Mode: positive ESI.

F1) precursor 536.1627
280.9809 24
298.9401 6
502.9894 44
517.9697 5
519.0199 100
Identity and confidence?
Likely siloxane background ion. A better scan would help confirm this. Retention time: 1124 s.

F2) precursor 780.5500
146.9817 61 C2H5NaO4P+
465.2374 4
575.5035 34 C37H67O4+
597.4850 100
721.4773 62 C39H71NaO8P+ loss of C3H9N
780.5510 37 precursor
Best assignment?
Ion C42H80NNaO8P+, likely [M+Na]+ of C42H80NO8P; structure open. Class: Glycerophospholipids. Retention time: 1132 s.

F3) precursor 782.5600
146.9816 14 C2H5NaO4P+
184.0730 100
576.5067 4
577.5098 4
597.4842 3
598.4881 12
599.4919 11
722.4805 6
723.4846 7
782.5603 6 precursor
Annotation?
Ion formula probably C42H82NNaO8P+. Retention time: 1146 s.

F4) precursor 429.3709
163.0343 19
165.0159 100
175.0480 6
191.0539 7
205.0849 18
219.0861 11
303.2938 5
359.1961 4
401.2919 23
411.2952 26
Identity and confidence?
Ion formula C29H49O2+; adduct and structure open. A better scan would help confirm this. Much of the strong signal is not assigned to this ion. Retention time: 1132 s.

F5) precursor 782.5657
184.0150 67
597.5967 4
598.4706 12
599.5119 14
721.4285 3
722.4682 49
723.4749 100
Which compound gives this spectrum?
Ion formula probably C44H81NO8P+. Much of the strong signal is not assigned to this ion. Retention time: 1136 s.

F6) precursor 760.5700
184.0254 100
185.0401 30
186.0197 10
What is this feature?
Ion formula probably C45H78NO8+. A better scan would help confirm this. Retention time: 1150 s.

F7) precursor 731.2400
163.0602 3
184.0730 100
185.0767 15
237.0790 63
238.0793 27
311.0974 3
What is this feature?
Candidate ion formulas, none certain: C36H40N2NaO13+ (80% of fragment height). Retention time: 1121 s.

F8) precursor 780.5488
146.9817 100 C2H5NaO4P+
184.0732 8
239.2366 2
263.2372 2
465.2370 7 C23H39NaO6P+
575.5034 52 C37H67O4+
597.4848 93
721.4772 22 C39H71NaO8P+ loss of C3H9N
780.5508 7 precursor
Annotation?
Ion C42H80NNaO8P+, likely [M+Na]+ of C42H80NO8P; structure open. Class: Glycerophospholipids. Retention time: 1151 s.

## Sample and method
Sample origin: Homo sapiens
Mass spectrometer: LTQ Velos ETD
Preparation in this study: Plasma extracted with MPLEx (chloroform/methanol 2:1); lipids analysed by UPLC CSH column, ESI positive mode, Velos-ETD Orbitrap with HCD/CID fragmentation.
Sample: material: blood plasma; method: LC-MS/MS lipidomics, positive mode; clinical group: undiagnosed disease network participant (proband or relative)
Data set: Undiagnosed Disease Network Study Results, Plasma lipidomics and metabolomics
